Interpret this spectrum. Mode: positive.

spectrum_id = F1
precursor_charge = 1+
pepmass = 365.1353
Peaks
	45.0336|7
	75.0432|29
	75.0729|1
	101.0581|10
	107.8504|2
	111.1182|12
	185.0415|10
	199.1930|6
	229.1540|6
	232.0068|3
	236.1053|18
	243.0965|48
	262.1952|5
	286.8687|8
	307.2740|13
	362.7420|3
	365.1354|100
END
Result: Small ions: 75.0432 C3H7O2+, 45.0336 C2H5O+.

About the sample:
Organism: Homo sapiens
MS platform: 6545 Q-TOF LC/MS
Dataset: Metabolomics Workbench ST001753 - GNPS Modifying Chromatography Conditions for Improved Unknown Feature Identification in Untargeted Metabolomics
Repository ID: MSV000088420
